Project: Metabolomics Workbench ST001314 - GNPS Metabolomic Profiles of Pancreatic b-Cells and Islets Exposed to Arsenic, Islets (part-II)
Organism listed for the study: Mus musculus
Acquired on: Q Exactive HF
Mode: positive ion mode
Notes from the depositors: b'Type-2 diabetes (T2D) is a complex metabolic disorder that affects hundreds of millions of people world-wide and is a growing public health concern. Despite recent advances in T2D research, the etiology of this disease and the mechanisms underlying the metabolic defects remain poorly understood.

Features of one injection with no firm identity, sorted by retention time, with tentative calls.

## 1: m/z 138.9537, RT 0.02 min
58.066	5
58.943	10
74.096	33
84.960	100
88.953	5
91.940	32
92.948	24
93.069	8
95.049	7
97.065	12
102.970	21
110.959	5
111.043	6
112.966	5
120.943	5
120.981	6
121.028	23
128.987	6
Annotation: Likely inorganic or metal-containing ion. Estimated probability 0.80.

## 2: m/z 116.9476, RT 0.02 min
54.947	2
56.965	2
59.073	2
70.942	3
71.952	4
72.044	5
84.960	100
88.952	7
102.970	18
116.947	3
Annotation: Likely inorganic or metal-containing ion. Estimated probability 0.80.

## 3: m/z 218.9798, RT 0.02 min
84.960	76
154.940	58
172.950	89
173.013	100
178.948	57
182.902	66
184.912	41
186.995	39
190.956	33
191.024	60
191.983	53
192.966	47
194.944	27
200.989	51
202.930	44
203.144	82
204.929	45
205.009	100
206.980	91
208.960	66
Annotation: Likely inorganic or metal-containing ion. Estimated probability 0.80.

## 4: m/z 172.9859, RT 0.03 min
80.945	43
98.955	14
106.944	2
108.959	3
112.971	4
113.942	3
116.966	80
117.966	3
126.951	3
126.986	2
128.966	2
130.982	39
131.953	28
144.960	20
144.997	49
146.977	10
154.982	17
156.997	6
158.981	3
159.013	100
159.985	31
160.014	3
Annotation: Likely inorganic or metal-containing ion. Estimated probability 0.80.

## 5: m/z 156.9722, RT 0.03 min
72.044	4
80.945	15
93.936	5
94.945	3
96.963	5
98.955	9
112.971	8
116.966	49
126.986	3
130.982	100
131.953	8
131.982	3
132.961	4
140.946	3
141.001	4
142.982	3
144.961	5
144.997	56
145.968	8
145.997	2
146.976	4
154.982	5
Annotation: Likely inorganic or metal-containing ion. Estimated probability 0.80.

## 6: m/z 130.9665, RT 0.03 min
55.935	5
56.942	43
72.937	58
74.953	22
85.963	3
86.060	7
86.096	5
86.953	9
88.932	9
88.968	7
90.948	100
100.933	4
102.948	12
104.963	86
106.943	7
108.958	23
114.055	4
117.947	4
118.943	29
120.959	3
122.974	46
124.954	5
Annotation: Likely inorganic or metal-containing ion. Estimated probability 0.80.

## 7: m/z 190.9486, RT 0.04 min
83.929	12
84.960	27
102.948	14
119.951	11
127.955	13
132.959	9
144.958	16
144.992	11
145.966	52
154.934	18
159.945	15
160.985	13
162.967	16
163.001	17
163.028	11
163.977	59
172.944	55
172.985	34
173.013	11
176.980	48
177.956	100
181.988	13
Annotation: Likely inorganic or metal-containing ion. Estimated probability 0.80.

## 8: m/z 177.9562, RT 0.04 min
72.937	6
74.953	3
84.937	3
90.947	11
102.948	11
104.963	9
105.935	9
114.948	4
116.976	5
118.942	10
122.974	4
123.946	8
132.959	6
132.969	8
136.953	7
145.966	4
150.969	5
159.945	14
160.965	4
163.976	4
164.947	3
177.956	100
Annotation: Likely inorganic or metal-containing ion. Estimated probability 0.80.
